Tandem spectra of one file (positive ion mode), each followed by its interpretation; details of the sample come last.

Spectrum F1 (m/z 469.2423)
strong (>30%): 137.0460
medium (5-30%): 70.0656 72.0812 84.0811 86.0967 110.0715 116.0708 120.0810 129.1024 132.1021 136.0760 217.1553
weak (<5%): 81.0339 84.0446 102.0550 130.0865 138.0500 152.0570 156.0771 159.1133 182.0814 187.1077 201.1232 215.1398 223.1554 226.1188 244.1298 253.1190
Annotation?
Small ions: 116.0708 C5H10NO2+, 86.0967 C5H12N+, 84.0811 C5H10N+, 72.0812 C4H10N+, 70.0656 C4H8N+. RT 29 s.

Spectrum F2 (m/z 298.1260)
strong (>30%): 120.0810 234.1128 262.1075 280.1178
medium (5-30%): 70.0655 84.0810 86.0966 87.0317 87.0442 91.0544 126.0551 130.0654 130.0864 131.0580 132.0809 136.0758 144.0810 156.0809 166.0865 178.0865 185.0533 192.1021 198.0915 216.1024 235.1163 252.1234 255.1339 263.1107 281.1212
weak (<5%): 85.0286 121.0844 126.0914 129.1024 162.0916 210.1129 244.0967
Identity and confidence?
Small ions: 156.0809 C11H10N+, 144.0810 C10H10N+, 132.0809 C9H10N+, 130.0654 C9H8N+, 91.0544 C7H7+, 87.0442 C4H7O2+, 86.0966 C5H12N+, 84.0810 C5H10N+, 70.0655 C4H8N+. RT 46 s.

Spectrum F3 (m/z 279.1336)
strong (>30%): 70.0656 [C4H8N+]
medium (5-30%): 84.0810 [C5H10N+ (loss of C9H9NO4)] 86.0966 [C5H12N+ (loss of C9H7NO4)] 104.0530 120.0810 133.0320 150.0586 234.1129 [C13H16NO3+ (loss of CH3NO)] 262.1074 [C14H16NO4+ (loss of NH3)] 279.1338 [precursor]
weak (<5%): 56.0501 71.0688 72.0812 84.0446 [C4H6NO+ (loss of C10H13NO3)] 131.0579 132.0810 214.1441 242.1389 260.1494
Which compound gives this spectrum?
[M+H]+ of C14H18N2O4; a weak lead is prolyltyrosine, O=C(O)C(Cc1ccc(O)cc1)NC(=O)C1CCCN1 or something close to it. Class: Carboxylic acids and derivatives. (p = 0.65). RT 33 s.
Candidates for C14H18N2O4 [M+H]+, with the chance of each: prolyltyrosine, O=C(O)C(Cc1ccc(O)cc1)NC(=O)C1CCCN1: 65%; something else: 35%

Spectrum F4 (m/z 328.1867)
strong (>30%): 84.0811 [C5H10N+] 130.0865 [C6H12NO2+ (loss of C9H14N2O3)]
medium (5-30%): 70.0656 [C4H8N+] 72.0812 [C4H10N+] 86.0968 [C5H12N+] 104.1071 [C5H14NO+] 110.0715 [C5H8N3+] 112.8960 116.0707 [C5H10NO2+] 156.0771 [C6H10N3O2+ (loss of C9H16O3)] 175.1194 179.0913 [C7H15O5+ (loss of C8H11N3)] 180.9045 197.1020 199.1081 [C9H15N2O3+ (loss of C6H11NO2)] 328.1876 [precursor]
weak (<5%): 84.0449 85.0844 89.0601 [C4H9O2+] 114.8934 127.0869 [C6H11N2O+] 129.1026 131.0897 134.0326 147.1132 163.0871 165.9677 181.0971 192.9995 195.9779 196.8784 208.0124 216.1230 244.0648 269.1114 284.1960 [C14H26N3O3+ (loss of CO2)]
Annotation?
Tentative composition C15H26N3O5+. This ion alone may not settle the call. (p = 0.66). RT 15 s.

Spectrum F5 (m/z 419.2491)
strong (>30%): 72.0812 [C4H10N+] 86.0966 [C5H12N+] 173.1287 [C8H17N2O2+] 201.1236 [C9H17N2O3+]
medium (5-30%): 70.0656 [C4H8N+] 74.0604 [C3H8NO+] 84.0810 [C5H10N+] 87.0555 [C3H7N2O+] 87.0999 101.0712 [C4H9N2O+] 120.0656 185.1650 [C10H21N2O+] 187.0717 [C7H11N2O4+] 207.0976 [C7H15N2O5+] 219.1344 [C9H19N2O4+] 231.1706 [C11H23N2O3+ (loss of C7H12N2O4)]
weak (<5%): 84.0446 88.0395 110.0714 127.0504 129.1023 132.1022 141.0658 143.1184 159.0773 173.0932 174.1325 187.1081 187.1440 [C9H19N2O2+] 189.0875 [C7H13N2O4+] 202.1271 213.1599 [C11H21N2O2+] 215.1398 [C10H19N2O3+] 233.1504 247.1092 300.1917
Which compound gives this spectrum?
Tentative composition C18H35N4O7+. (p = 0.69). RT 44 s.

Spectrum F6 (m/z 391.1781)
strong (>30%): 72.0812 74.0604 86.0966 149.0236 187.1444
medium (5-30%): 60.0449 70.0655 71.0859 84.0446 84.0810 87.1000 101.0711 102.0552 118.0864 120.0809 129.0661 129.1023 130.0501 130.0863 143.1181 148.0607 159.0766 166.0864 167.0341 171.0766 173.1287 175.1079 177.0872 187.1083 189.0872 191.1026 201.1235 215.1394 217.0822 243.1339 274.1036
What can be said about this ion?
Small ions: 171.0766 C7H11N2O3+, 159.0766 C6H11N2O3+, 130.0501 C5H8NO3+, 129.0661 C5H9N2O2+, 118.0864 C5H12NO2+, 102.0552 C4H8NO2+, 101.0711 C4H9N2O+, 86.0966 C5H12N+, 84.0810 C5H10N+, 84.0446 C4H6NO+, 74.0604 C3H8NO+, 72.0812 C4H10N+, 71.0859 C5H11+, 70.0655 C4H8N+, 60.0449 C2H6NO+. RT 31 s.

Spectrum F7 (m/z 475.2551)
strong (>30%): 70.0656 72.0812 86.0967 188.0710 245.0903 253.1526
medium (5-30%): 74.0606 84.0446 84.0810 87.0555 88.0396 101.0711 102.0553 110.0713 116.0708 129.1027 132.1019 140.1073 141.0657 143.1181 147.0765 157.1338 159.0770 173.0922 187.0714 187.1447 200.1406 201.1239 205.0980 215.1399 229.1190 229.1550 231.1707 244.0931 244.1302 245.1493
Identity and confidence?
Small ions: 173.0922 C7H13N2O3+, 147.0765 C5H11N2O3+, 141.0657 C6H9N2O2+, 129.1027 C6H13N2O+, 116.0708 C5H10NO2+, 110.0713 C5H8N3+, 102.0553 C4H8NO2+, 101.0711 C4H9N2O+, 88.0396 C3H6NO2+, 87.0555 C3H7N2O+, 86.0967 C5H12N+, 84.0810 C5H10N+, 84.0446 C4H6NO+, 74.0606 C3H8NO+, 72.0812 C4H10N+, 70.0656 C4H8N+. RT 60 s.

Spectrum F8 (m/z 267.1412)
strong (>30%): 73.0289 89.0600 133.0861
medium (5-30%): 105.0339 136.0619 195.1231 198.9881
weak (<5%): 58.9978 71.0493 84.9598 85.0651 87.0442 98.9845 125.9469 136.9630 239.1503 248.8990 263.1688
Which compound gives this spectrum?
Small ions: 89.0600 C4H9O2+, 73.0289 C3H5O2+. RT 11 s.

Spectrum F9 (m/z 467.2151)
strong (>30%): 70.0656 [C4H8N+] 86.0967 [C5H12N+] 120.0810 136.0759 [C8H10NO+]
medium (5-30%): 72.0813 [C4H10N+] 74.0604 [C3H8NO+] 84.0447 [C4H6NO+] 84.0811 [C5H10N+] 102.0550 [C4H8NO2+] 110.0715 [C5H8N3+] 116.0708 [C5H10NO2+] 122.0601 [C7H8NO+] 129.1024 [C6H13N2O+] 130.0499 [C5H8NO3+] 132.1021 [C6H14NO2+] 156.0776 [C6H10N3O2+] 157.0976 [C7H13N2O2+] 167.0818 [C8H11N2O2+] 185.0926 [C8H13N2O3+] 203.1396 [C9H19N2O3+] 223.1083 [C11H15N2O3+] 223.1561 [C11H19N4O+] 231.1699 [C11H23N2O3+] 240.1019 [C15H14NO2+] 251.1032 [C12H15N2O4+] 251.1505 281.1488 [C14H21N2O4+ (loss of C7H10N2O4)] 283.1287 [C13H19N2O5+ (loss of C8H12N2O3)] 330.1460 [C17H20N3O4+ (loss of C4H11NO4)] 382.1976 [C18H28N3O6+ (loss of C3H3NO2)] 467.2144 [precursor]
weak (<5%): 124.0758 [C7H10NO+] 164.1072 [C10H14NO+] 223.0720 [C10H11N2O4+] 279.1347 [C14H19N2O4+ (loss of C7H12N2O4)] 317.1711 [C14H25N2O6+ (loss of C7H6N2O2)]
What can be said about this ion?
Tentative composition C21H31N4O8+. (p = 0.52). RT 45 s.

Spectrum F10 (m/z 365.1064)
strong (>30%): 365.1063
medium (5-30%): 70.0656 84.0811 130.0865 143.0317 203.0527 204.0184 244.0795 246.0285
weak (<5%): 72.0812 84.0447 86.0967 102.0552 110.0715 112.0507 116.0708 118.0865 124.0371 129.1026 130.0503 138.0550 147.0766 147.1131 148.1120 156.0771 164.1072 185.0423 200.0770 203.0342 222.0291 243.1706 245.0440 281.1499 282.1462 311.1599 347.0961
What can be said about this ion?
Losses from the precursor: C6H10O5 to 203.0527, C6H12O6 to 185.0423. Small ions: 148.1120 C10H14N+, 147.1131 C6H15N2O2+, 147.0766 C5H11N2O3+, 130.0503 C5H8NO3+, 118.0865 C5H12NO2+, 116.0708 C5H10NO2+, 102.0552 C4H8NO2+, 86.0967 C5H12N+, 84.0811 C5H10N+, 84.0447 C4H6NO+, 72.0812 C4H10N+, 70.0656 C4H8N+. RT 17 s.

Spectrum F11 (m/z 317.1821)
strong (>30%): 70.0656 [C4H8N+] 86.0966 [C5H12N+] 201.1236 [C9H17N2O3+ (loss of C4H8N2O2)]
medium (5-30%): 75.0557 [C2H7N2O+] 84.0447 [C4H6NO+] 84.0810 [C5H10N+] 88.0395 [C3H6NO2+] 116.0708 [C5H10NO2+] 129.0660 [C5H9N2O2+ (loss of C8H16N2O3)] 132.1020 [C6H14NO2+ (loss of C7H11N3O3)] 141.0660 [C6H9N2O2+ (loss of C7H16N2O3)] 141.1024 [C7H13N2O+ (loss of C6H12N2O4)] 152.0345 [C7H6NO3+ (loss of C6H19N3O2)] 155.1180 [C8H15N2O+ (loss of C5H10N2O4)] 156.1023 [C8H14NO2+ (loss of C5H11N3O3)] 158.0927 [C6H12N3O2+ (loss of C7H13NO3)] 169.0610 [C7H9N2O3+ (loss of C6H16N2O2)] 171.1130 [C8H15N2O2+ (loss of C5H10N2O3)] 183.1131 [C9H15N2O2+ (loss of C4H10N2O3)] 186.0876 [C7H12N3O3+ (loss of C6H13NO2)] 200.1396 [C9H18N3O2+ (loss of C4H7NO3)] 203.1028 [C8H15N2O4+ (loss of C5H10N2O)] 203.1392 [C9H19N2O3+ (loss of C4H6N2O2)] 228.1347 [C10H18N3O3+ (loss of C3H7NO2)] 229.1186 [C10H17N2O4+ (loss of C3H8N2O)]
weak (<5%): 72.0812 [C4H10N+] 87.0555 [C3H7N2O+] 90.0552 124.0395 [C6H6NO2+ (loss of C7H19N3O3)] 145.0862 [C7H13O3+ (loss of C6H12N4O2)] 169.0976 173.1286 [C8H17N2O2+ (loss of C5H8N2O3)] 199.1080 [C9H15N2O3+ (loss of C4H10N2O2)] 237.1236 [C12H17N2O3+ (loss of CH8N2O2)] 243.1340 283.1288
What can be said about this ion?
C13H25N4O5+; most likely C13H24N4O5 as [M+H]+. No structure assigned. (p = 0.89). RT 41 s.

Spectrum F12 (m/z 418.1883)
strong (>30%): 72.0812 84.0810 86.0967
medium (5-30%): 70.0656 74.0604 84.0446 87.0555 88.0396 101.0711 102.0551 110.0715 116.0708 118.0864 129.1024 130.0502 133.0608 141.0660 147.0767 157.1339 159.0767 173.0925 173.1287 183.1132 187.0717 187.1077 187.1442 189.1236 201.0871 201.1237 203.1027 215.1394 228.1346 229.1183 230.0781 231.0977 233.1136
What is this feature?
Tentative formulas, best first: C23H24N5O3+ (score 0.27, explains 96%). Small ions: 159.0767 C6H11N2O3+, 147.0767 C5H11N2O3+, 141.0660 C6H9N2O2+, 130.0502 C5H8NO3+, 118.0864 C5H12NO2+, 116.0708 C5H10NO2+, 102.0551 C4H8NO2+, 101.0711 C4H9N2O+, 88.0396 C3H6NO2+, 87.0555 C3H7N2O+, 86.0967 C5H12N+, 84.0810 C5H10N+, 84.0446 C4H6NO+, 74.0604 C3H8NO+, 72.0812 C4H10N+, 70.0656 C4H8N+. RT 31 s.

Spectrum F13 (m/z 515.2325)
strong (>30%): 70.0656 [C4H8N+] 72.0812 [C4H10N+] 86.0967 [C5H12N+] 110.0715 [C5H8N3+] 209.1402 [C10H17N4O+] 215.1394 [C10H19N2O3+] 229.1550 [C11H21N2O3+] 237.1353
medium (5-30%): 60.0450 [C2H6NO+] 84.0812 [C5H10N+] 85.0287 [C4H5O2+] 87.0553 [C3H7N2O+] 97.0285 [C5H5O2+] 102.0551 [C4H8NO2+] 111.0442 [C6H7O2+] 116.0707 [C5H10NO2+] 129.1021 [C6H13N2O+] 138.0663 [C6H8N3O+] 164.1183 [C9H14N3+] 170.0580 [C9H9NNaO+] 187.1077 [C8H15N2O3+] 192.1132 [C10H14N3O+] 201.1236 [C9H17N2O3+] 229.1185 [C10H17N2O4+] 230.1138 [C9H16N3O4+] 238.1371 348.1689 515.2270
weak (<5%): 84.0448 111.0748 133.0612 170.0702 175.1212 210.1419 213.0871 217.1192
Annotation?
[2M+Na]+ of C10H18N2O5; a weak lead is Leu-Asp, CC(C)CC(N)C(=O)NC(CC(=O)O)C(=O)O or something close to it. Class: Carboxylic acids and derivatives. This ion alone may not settle the call. (p = 0.51). RT 50 s.

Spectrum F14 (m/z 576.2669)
strong (>30%): 70.0656 [C4H8N+] 72.0812 [C4H10N+] 86.0967 [C5H12N+] 201.1236 [C9H17N2O3+] 216.0988 [C8H14N3O4+] 244.0928 [C9H14N3O5+]
medium (5-30%): 60.0450 [C2H6NO+] 74.0605 [C3H8NO+] 84.0447 [C4H6NO+] 84.0811 [C5H10N+] 87.0555 [C3H7N2O+] 88.0396 [C3H6NO2+] 101.0714 [C4H9N2O+] 102.0552 [C4H8NO2+] 116.0709 [C5H10NO2+] 118.0864 [C5H12NO2+] 129.0661 [C5H9N2O2+] 129.1027 [C6H13N2O+] 132.1022 [C6H14NO2+] 133.0610 [C4H9N2O3+] 143.1182 [C7H15N2O+] 159.0774 [C6H11N2O3+] 173.1293 [C8H17N2O2+] 181.0611 [C8H9N2O3+] 185.0567 [C7H9N2O4+] 187.1080 [C8H15N2O3+] 188.0710 [C11H10NO2+] 189.1234 [C8H17N2O3+] 199.0715 [C8H11N2O4+] 202.0835 [C7H12N3O4+] 215.1397 [C10H19N2O3+] 217.0823 [C8H13N2O5+] 226.0835 [C9H12N3O4+] 227.0668 [C9H11N2O5+] 315.1660 358.1370 [C13H20N5O7+]
Best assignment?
Tentative composition C27H38N5O9+. (p = 0.60). RT 60 s.

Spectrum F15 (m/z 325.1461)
strong (>30%): 70.0656 [C4H8N+] 84.0811 [C5H10N+] 122.0715 [C6H8N3+] 212.0646 [C6H11N3NaO4+ (loss of C6H11NO)] 213.1238 [C10H17N2O3+ (loss of C2H5N2NaO2)] 325.1480 [precursor]
medium (5-30%): 72.0812 [C4H10N+] 81.0450 [C4H5N2+] 84.0448 [C4H6NO+] 85.0286 [C4H5O2+] 86.0967 [C5H12N+] 110.0716 [C5H8N3+] 116.0709 [C5H10NO2+] 120.0810 129.1024 [C6H13N2O+ (loss of C6H9N2NaO4)] 130.0864 [C6H12NO2+ (loss of C6H10N3NaO3)] 136.0760 [C8H10NO+ (loss of C4H12N3NaO4)] 183.1496 [C10H19N2O+ (loss of C2H3N2NaO4)] 188.0711 [C11H10NO2+ (loss of CH12N3NaO3)] 211.1445 [C11H19N2O2+ (loss of CH3N2NaO3)] 213.0676 307.1371 [C12H20N4NaO4+ (loss of H2O)]
weak (<5%): 56.0502 60.0449 [C2H6NO+] 74.0605 [C3H8NO+] 87.0443 [C4H7O2+] 88.0393 [C3H6NO2+] 98.0602 102.0551 [C4H8NO2+] 104.0529 123.0796 124.0872 [C6H10N3+] 156.0772 170.0930 [C7H12N3O2+ (loss of C5H10NNaO3)] 189.1239 [C8H17N2O3+ (loss of C4H5N2NaO2)] 195.0385
Best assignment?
Tentative composition C12H22N4NaO5+. (p = 0.50). RT 45 s.

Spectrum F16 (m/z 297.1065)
strong (>30%): 85.0399 [C3H5N2O+] 88.0395 [C3H6NO2+] 136.0759 [C8H10NO+ (loss of C5H7NO5)] 165.0550 [C9H9O3+ (loss of C4H8N2O3)] 182.0815 [C9H12NO3+ (loss of C4H5NO3)]
medium (5-30%): 70.0292 [C3H4NO+] 70.0656 [C4H8N+] 72.0812 [C4H10N+] 84.0811 [C5H10N+] 86.0967 [C5H12N+] 87.0555 [C3H7N2O+] 107.0493 [C7H7O+ (loss of C6H10N2O5)] 110.0714 119.0493 [C8H7O+ (loss of C5H10N2O5)] 120.0809 123.0442 [C7H7O2+ (loss of C6H10N2O4)] 129.1024 [C6H13N2O+ (loss of C7H4O5)] 130.0865 [C6H12NO2+ (loss of C7H5NO4)] 137.0795 147.0445 [C9H7O2+ (loss of C4H10N2O4)] 147.1130 151.0757 [C9H11O2+ (loss of C4H6N2O4)] 152.0572 166.0587 166.0727 183.0851 191.0816 [C10H11N2O2+ (loss of C3H6O4)] 193.0974 [C10H13N2O2+ (loss of C3H4O4)] 198.0551 [C12H8NO2+ (loss of CH9NO4)] 216.0661 [C12H10NO3+ (loss of CH7NO3)] 233.0927 [C12H13N2O3+ (loss of CH2O2 + H2O)] 237.0874 [C11H13N2O4+ (loss of C2H4O2)] 251.1028 [C12H15N2O4+ (loss of CH2O2)] 262.0708 [C13H12NO5+ (loss of H2O + NH3)] 279.0972 [C13H15N2O5+ (loss of H2O)] 297.1078 [precursor]
What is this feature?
[M+H]+ of C13H16N2O6; probably Aspartyltyrosine, NC(CC(=O)O)C(=O)NC(Cc1ccc(O)cc1)C(=O)O or a near isomer. Class: Carboxylic acids and derivatives. (p = 0.77). RT 29 s.
Candidates for C13H16N2O6 [M+H]+, with the chance of each: Aspartyltyrosine, NC(CC(=O)O)C(=O)NC(Cc1ccc(O)cc1)C(=O)O: 77%; NC(CC(=O)NC(Cc1ccc(O)cc1)C(=O)O)C(=O)O: 3%; something else: 20%

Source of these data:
Species: Mus musculus
MS platform: QExactive
Study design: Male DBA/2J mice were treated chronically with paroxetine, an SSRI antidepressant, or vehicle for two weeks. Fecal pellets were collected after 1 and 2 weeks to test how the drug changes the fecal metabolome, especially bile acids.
Time: 1 week
Strain: DBA/2J
Material: feces
Title: Mouse Paroxetine administration
Tags: fecal metabolome, paroxetine, mouse
MassIVE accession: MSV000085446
